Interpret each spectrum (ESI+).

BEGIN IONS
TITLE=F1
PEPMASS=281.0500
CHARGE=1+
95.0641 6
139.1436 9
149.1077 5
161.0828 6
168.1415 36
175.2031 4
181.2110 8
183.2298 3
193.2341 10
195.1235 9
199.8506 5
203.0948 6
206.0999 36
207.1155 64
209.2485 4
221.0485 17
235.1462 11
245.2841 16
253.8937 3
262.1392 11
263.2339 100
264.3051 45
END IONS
No formula scored well. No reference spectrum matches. Retention 1653 s.

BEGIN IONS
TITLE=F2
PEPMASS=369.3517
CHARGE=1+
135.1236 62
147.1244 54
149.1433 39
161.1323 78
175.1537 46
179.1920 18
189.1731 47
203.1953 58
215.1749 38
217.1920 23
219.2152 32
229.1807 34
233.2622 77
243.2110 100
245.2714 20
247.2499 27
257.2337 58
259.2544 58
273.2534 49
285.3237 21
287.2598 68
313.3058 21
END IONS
Tentative composition C27H45+. Some main peaks are unassigned, so the spectrum may be mixed. Retention 1653 s.

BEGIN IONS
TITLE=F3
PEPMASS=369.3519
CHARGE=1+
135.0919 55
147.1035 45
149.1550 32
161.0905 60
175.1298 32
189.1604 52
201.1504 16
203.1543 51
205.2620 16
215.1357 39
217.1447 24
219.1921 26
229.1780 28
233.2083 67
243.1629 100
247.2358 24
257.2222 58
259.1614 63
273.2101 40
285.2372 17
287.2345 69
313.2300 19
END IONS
Ion formula C27H45+; adduct and structure open. This scan alone may not settle the call. Some main peaks are unassigned, so the spectrum may be mixed. Retention 1664 s.

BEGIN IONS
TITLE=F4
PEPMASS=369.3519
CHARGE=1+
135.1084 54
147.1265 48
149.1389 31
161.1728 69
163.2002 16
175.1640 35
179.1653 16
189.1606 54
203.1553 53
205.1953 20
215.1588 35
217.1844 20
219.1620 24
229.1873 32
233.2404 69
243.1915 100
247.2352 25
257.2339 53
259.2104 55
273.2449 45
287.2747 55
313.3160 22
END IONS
Tentative composition C27H45+. This scan alone may not settle the call. Some main peaks are unassigned, so the spectrum may be mixed. Retention 1672 s.

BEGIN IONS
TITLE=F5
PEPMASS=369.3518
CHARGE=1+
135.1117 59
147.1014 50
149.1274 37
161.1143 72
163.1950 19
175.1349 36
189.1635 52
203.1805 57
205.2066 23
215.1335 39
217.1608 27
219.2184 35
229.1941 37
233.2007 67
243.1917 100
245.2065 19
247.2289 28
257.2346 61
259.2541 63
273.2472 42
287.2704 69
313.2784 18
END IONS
Tentative composition C27H45+. This scan alone may not settle the call. Some main peaks are unassigned, so the spectrum may be mixed. Retention 1680 s.

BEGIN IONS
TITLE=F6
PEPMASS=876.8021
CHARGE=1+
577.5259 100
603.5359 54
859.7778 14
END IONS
Ion formula C55H106NO6+; adduct and structure open. Retention 1681 s.

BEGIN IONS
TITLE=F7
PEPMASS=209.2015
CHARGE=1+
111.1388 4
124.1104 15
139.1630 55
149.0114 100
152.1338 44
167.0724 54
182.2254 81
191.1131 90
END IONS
Ion formula C13H25N2+; adduct and structure open. This scan alone may not settle the call. Some main peaks are unassigned, so the spectrum may be mixed. Retention 1687 s.

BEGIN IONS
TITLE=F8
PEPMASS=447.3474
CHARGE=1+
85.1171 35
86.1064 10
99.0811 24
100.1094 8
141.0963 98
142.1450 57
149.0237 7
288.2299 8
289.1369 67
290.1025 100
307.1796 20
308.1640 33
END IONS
Ion C28H47O4+, likely [M+H]+ of C28H46O4; structure open. Some main peaks are unassigned, so the spectrum may be mixed. Retention 1694 s.

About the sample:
MS platform: LTQ Velos ETD
Method: lipidomics LC-MS/MS positive mode
Run type: pooled QC
Data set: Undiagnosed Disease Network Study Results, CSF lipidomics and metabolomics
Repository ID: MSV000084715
